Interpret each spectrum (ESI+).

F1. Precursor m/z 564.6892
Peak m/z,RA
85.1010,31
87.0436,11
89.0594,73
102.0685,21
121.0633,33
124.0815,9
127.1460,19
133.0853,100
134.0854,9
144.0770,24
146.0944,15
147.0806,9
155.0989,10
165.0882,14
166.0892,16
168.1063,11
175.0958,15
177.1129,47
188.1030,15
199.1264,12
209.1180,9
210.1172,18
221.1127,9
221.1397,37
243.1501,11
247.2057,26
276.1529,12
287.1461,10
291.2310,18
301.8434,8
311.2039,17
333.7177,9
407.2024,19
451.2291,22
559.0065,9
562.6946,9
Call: Low-mass fragments fit 89.0594 C4H9O2+, 87.0436 C4H7O2+, 85.1010 C6H13+. Possible markers: 89.0594 (polyethylene glycol unit). Retention time: 6.2 min.

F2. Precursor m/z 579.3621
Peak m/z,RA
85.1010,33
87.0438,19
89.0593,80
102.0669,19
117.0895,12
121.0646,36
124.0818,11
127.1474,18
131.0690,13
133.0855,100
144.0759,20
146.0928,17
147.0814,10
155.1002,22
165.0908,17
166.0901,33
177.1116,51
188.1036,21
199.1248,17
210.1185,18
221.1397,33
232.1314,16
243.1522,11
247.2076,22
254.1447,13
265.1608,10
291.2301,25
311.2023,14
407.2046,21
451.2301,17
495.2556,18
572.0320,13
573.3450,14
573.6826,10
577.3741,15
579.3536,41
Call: Low-mass fragments fit 144.0759 C5H10N3O2+, 127.1474 C9H19+, 89.0593 C4H9O2+, 87.0438 C4H7O2+, 85.1010 C6H13+. Possible markers: 89.0593 (polyethylene glycol unit). Retention time: 6.2 min.

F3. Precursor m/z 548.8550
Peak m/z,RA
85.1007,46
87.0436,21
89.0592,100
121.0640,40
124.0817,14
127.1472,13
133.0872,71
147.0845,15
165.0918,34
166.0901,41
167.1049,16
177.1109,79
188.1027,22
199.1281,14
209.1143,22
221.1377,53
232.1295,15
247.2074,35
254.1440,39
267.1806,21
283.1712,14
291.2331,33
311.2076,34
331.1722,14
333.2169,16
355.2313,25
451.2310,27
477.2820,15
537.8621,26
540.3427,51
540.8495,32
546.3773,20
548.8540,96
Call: Low-mass fragments fit 127.1472 C9H19+, 89.0592 C4H9O2+, 87.0436 C4H7O2+, 85.1007 C6H13+. Possible markers: 89.0592 (polyethylene glycol unit). Retention time: 6.3 min.

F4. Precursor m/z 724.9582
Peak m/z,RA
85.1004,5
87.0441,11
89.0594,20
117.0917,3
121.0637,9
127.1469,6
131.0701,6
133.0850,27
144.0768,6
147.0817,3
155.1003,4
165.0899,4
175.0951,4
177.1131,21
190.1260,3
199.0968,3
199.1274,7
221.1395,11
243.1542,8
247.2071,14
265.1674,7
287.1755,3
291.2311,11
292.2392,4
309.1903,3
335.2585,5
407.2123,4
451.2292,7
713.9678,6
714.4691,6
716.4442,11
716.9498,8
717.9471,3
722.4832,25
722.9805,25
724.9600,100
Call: Low-mass fragments fit 127.1469 C9H19+, 117.0917 C6H13O2+, 89.0594 C4H9O2+, 87.0441 C4H7O2+, 85.1004 C6H13+. Possible markers: 89.0594 (polyethylene glycol unit). Retention time: 6.2 min.

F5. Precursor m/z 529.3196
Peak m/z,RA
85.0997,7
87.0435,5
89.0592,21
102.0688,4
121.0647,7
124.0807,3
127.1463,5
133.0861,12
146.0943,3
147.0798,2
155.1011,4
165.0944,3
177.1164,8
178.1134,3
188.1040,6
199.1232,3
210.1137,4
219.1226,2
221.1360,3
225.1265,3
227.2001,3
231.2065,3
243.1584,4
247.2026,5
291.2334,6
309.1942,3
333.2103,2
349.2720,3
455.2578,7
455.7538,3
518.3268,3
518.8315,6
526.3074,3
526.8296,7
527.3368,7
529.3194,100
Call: Low-mass fragments fit 133.0861 C6H13O3+, 89.0592 C4H9O2+, 87.0435 C4H7O2+. Possible markers: 133.0861 (polyethylene glycol unit), 89.0592 (polyethylene glycol unit). Retention time: 6.3 min.

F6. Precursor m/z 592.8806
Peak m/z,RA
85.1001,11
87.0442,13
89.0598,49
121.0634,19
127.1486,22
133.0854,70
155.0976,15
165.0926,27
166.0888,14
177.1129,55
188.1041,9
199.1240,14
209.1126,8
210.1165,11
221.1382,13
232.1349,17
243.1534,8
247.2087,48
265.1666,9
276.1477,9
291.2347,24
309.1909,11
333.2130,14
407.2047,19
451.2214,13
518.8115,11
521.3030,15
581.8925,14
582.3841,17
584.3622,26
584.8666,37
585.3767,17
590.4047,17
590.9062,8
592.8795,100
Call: Low-mass fragments fit 127.1486 C9H19+, 89.0598 C4H9O2+, 87.0442 C4H7O2+, 85.1001 C6H13+. Possible markers: 89.0598 (polyethylene glycol unit). Retention time: 6.3 min.

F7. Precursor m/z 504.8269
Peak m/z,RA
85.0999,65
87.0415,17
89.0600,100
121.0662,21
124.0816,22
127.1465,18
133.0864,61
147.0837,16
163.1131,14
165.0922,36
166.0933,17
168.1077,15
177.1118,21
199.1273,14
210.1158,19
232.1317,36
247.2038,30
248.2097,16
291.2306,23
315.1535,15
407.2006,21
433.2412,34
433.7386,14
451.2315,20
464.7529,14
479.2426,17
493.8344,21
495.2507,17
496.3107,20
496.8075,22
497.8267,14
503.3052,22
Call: Low-mass fragments fit 133.0864 C6H13O3+, 89.0600 C4H9O2+. Possible markers: 133.0864 (polyethylene glycol unit), 89.0600 (polyethylene glycol unit). Retention time: 6.3 min.

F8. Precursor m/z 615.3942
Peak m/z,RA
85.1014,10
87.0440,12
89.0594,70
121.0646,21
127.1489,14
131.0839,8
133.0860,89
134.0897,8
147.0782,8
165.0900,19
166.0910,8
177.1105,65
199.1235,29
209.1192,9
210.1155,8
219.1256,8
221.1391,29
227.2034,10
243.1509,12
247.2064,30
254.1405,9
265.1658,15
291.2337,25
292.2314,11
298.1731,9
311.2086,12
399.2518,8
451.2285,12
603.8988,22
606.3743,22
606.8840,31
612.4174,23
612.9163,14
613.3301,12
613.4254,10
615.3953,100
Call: Tentative composition C29H59O13+. This scan alone may not settle the call. Retention time: 6.3 min.

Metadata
Species: Homo sapiens
Acquired on: maXis impact HD
Preparation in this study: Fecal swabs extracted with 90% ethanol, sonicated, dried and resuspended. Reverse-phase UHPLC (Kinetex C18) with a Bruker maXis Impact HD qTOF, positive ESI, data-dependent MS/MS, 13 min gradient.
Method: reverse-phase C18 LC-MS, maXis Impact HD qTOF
Material: stool (fecal swab)
Extract: 90% ethanol-water
Study: American Gut Phase 1 - Metabolomics
